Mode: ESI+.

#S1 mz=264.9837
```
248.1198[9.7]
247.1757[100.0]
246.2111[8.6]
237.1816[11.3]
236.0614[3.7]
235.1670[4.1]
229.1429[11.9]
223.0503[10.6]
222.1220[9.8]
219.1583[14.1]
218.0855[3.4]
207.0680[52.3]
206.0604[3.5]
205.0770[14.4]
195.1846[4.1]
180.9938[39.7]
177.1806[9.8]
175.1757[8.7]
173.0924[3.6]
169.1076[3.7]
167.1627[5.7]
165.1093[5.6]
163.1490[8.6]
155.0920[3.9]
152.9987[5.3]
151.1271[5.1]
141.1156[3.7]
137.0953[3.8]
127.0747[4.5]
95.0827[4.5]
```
Likely inorganic or metal-containing ion. A better scan would help confirm this. (p = 0.78). Observed at 4684 s.

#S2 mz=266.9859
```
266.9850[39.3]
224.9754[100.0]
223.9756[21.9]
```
Likely inorganic or metal-containing ion. (p = 0.80). Observed at 4787 s.

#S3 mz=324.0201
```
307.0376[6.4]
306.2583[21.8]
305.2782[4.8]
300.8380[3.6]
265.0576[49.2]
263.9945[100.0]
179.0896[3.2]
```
Likely inorganic or metal-containing ion. A better scan would help confirm this. (p = 0.76). Observed at 4685 s.

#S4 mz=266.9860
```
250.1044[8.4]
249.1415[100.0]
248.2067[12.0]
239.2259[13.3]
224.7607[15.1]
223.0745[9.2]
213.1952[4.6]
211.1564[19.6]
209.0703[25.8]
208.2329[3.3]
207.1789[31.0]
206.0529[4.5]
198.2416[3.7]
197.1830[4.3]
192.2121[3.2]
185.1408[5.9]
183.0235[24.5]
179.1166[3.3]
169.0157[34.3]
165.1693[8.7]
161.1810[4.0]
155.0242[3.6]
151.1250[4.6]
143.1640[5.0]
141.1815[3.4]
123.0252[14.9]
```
Likely inorganic or metal-containing ion. A better scan would help confirm this. (p = 0.78). Observed at 4725 s.

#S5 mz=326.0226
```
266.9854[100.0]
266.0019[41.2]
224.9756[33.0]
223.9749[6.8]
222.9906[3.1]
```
Likely inorganic or metal-containing ion. (p = 0.80). Observed at 4732 s.

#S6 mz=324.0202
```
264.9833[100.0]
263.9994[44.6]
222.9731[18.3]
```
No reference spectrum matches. Tentative formulas, best first: C9H10NO12+ (100% of fragment height); C10H14NO7S2+ (100% of fragment height). Top candidate: [M+H]+ of C9H9NO12. Under C9H10NO12+: assigned ions: 264.9833 C7H5O11+, 263.9994 C7H6NO10+, 222.9731 C5H3O10+. Precursor loses C2H4O2 to 263.9994. Observed at 4746 s.

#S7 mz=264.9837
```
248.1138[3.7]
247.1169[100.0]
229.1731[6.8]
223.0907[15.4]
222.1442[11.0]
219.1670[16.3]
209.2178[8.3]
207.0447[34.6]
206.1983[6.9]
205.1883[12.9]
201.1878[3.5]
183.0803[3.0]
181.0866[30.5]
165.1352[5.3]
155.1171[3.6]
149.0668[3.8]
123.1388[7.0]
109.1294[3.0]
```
Likely inorganic or metal-containing ion. A better scan would help confirm this. (p = 0.78). Observed at 4746 s.

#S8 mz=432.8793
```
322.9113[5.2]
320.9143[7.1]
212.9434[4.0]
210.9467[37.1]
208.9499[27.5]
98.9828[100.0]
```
Likely inorganic or metal-containing ion. (p = 0.80). Observed at 4743 s.

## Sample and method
Sample origin: Homo sapiens
MS platform: LTQ Orbitrap Velos
Sample: method: lipidomics LC-MS/MS, positive mode, C18 column, LTQ Orbitrap Velos; treatment: pandemic H1N1 influenza virus (Cal04); strain: Calu-3; material: cultured lung cells, lipid extract; time: 48 h; extract: MPLEx chloroform/methanol, organic phase (lipids)
Study: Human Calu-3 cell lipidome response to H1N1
